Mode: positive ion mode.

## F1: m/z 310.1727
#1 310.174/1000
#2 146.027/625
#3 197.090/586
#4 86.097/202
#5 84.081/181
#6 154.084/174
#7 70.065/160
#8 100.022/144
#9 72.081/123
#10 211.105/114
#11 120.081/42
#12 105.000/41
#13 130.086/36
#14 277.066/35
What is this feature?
Ion C13H25N3NaO4+, likely [M+Na]+ of C13H25N3O4; structure open. Confidence 0.80. Elutes at 2.1 min.
Peak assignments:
  70.065 C4H8N+
  72.081 C4H10N+
  84.081 C5H10N+
  86.097 C5H12N+
  120.081 C8H10N+
  130.086 C6H12NO2+
  154.084 C6H13NNaO2+
  197.090 C7H14N2NaO3+
  211.105 C8H16N2NaO3+ (loss of C5H9NO)
  310.174 precursor

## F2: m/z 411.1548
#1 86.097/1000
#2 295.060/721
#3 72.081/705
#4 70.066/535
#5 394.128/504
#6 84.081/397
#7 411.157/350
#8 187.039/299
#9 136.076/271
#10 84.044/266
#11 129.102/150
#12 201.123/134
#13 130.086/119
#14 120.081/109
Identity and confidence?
Precursor loses NH3 to 394.128. Candidate ion formulas, none certain: C22H23N2O6+ 0.72; C14H27N4O8S+ 0.22. Under C22H23N2O6+: main product ions: 394.128 C22H20NO6+, 295.060 C17H11O5+, 187.039 C11H7O3+, 136.076 C8H10NO+, 130.086 C6H12NO2+, 129.102 C6H13N2O+, 120.081 C8H10N+, 86.097 C5H12N+, 84.081 C5H10N+, 84.044 C4H6NO+, 72.081 C4H10N+, 70.066 C4H8N+. Elutes at 2.1 min.

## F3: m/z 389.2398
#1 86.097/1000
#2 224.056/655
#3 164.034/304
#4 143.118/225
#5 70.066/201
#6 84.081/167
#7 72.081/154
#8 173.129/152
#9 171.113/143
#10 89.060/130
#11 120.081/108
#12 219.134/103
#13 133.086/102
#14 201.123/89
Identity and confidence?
Best ion formula, uncertain: C17H33N4O6+. Confidence 0.69. Elutes at 2.5 min.
Peak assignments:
  70.066 C4H8N+
  72.081 C4H10N+
  84.081 C5H10N+
  86.097 C5H12N+
  89.060 C4H9O2+
  120.081 C8H10N+
  133.086 C6H13O3+
  143.118 C7H15N2O+
  164.034 C8H6NO3+
  171.113 C8H15N2O2+
  173.129 C8H17N2O2+
  201.123 C9H17N2O3+
  219.134 C9H19N2O4+

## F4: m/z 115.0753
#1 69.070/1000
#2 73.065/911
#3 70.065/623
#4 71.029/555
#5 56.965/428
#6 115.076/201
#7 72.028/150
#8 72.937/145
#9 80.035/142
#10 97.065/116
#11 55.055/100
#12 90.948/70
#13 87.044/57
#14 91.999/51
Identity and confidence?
Precursor loses H2O to 97.065, C2H2O to 73.065, CH2O2 to 69.070, C2H4O2 to 55.055. By mass alone: 97.065 C6H9O+, 87.044 C4H7O2+, 73.065 C4H9O+, 70.065 C4H8N+, 69.070 C5H9+, 55.055 C4H7+. Elutes at 2.9 min.

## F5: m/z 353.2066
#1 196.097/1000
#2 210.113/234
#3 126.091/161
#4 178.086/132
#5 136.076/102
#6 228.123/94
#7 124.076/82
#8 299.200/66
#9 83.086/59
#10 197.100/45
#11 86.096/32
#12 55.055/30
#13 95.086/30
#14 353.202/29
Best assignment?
By mass alone: 136.076 C8H10NO+, 126.091 C7H12NO+, 124.076 C7H10NO+, 83.086 C6H11+. Candidate ion formulas, none certain: C18H29N2O5+ 0.42. Elutes at 3.4 min.

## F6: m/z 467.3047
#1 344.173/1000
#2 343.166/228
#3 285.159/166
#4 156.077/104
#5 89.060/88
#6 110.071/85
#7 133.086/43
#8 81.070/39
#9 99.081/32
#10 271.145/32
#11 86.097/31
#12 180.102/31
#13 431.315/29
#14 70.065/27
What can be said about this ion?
By mass alone: 156.077 C6H10N3O2+, 110.071 C5H8N3+, 89.060 C4H9O2+. Elutes at 3.5 min.

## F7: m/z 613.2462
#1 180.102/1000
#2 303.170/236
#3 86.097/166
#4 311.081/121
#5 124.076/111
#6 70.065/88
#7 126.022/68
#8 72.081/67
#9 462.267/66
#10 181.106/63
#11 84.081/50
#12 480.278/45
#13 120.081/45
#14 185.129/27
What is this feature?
By mass alone: 124.076 C7H10NO+, 86.097 C5H12N+, 84.081 C5H10N+, 72.081 C4H10N+, 70.065 C4H8N+. Elutes at 3.6 min.

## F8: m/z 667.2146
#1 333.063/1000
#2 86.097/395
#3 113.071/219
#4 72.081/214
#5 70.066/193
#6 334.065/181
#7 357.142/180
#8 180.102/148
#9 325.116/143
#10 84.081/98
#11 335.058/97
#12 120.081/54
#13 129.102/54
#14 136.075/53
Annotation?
By mass alone: 129.102 C6H13N2O+, 120.081 C8H10N+, 113.071 C5H9N2O+, 86.097 C5H12N+, 84.081 C5H10N+, 72.081 C4H10N+, 70.066 C4H8N+. Elutes at 3.6 min.

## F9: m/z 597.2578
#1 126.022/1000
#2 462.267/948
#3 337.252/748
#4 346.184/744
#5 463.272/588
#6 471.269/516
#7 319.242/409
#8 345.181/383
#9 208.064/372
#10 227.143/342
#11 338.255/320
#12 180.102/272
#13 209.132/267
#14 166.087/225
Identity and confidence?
Tentatively 3-Sulfocholyltaurine, CC(CCC(=O)NCCS(=O)(=O)O)C1CCC2C3C(O)CC4CC(OS(=O)(=O)O)CCC4(C)C3CC(O)C12C or a related isomer (C26H45NO10S2, [M+H]+). Likely class: Steroids and steroid derivatives. The selected precursor is its M+1 isotope peak. Confidence 0.51. Elutes at 4.1 min.

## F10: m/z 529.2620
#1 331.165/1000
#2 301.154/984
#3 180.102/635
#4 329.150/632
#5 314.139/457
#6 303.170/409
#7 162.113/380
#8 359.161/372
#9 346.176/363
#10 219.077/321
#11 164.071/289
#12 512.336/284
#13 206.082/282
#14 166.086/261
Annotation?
By mass alone: 162.113 C7H16NO3+. Elutes at 4.2 min.

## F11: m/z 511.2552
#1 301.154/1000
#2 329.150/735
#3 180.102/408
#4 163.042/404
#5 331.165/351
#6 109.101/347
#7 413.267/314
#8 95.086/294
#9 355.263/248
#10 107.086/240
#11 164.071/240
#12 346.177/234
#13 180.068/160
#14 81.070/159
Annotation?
Best ion formula, uncertain: C26H39O10+. This scan alone may not settle the call. Some main peaks are unassigned, so the spectrum may be mixed. Elutes at 4.2 min.

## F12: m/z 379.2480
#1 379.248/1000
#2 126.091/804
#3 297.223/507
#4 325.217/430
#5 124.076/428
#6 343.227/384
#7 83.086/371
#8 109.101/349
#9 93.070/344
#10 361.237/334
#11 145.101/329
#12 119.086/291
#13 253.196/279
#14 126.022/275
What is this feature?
Ion C22H35O5+, likely [M+H]+ of C22H34O5; structure open. Likely class: Steroids and steroid derivatives. This scan alone may not settle the call. Confidence 0.88. Elutes at 4.2 min.
Peak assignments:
  83.086 C6H11+
  93.070 C7H9+
  109.101 C8H13+
  119.086 C9H11+
  145.101 C11H13+
  253.196 C19H25+
  297.223 C21H29O+ (loss of CH6O4)
  325.217 C22H29O2+ (loss of 3 H2O)
  343.227 C22H31O3+ (loss of 2 H2O)
  361.237 C22H33O4+ (loss of H2O)
  379.248 precursor

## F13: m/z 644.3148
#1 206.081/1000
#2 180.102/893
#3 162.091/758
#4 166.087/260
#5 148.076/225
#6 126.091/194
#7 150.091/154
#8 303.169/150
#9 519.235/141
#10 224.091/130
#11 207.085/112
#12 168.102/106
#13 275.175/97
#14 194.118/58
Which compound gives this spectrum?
By mass alone: 166.087 C9H12NO2+, 150.091 C9H12NO+, 126.091 C7H12NO+. Elutes at 4.3 min.

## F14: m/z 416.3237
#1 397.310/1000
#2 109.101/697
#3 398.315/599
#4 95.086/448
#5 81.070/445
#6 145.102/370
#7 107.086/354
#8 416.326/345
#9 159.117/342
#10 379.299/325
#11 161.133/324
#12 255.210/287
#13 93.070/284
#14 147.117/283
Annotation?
Precursor loses H2O to 398.315. By mass alone: 161.133 C12H17+, 159.117 C12H15+, 147.117 C11H15+, 145.102 C11H13+, 109.101 C8H13+, 107.086 C8H11+, 95.086 C7H11+, 93.070 C7H9+, 81.070 C6H9+. Elutes at 4.3 min.

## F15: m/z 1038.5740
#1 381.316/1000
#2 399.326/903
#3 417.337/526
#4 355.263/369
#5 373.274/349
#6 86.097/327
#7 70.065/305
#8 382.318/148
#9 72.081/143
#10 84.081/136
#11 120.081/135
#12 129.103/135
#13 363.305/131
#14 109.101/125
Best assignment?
By mass alone: 129.103 C6H13N2O+, 120.081 C8H10N+, 109.101 C8H13+, 86.097 C5H12N+, 84.081 C5H10N+, 72.081 C4H10N+, 70.065 C4H8N+. Elutes at 4.4 min.
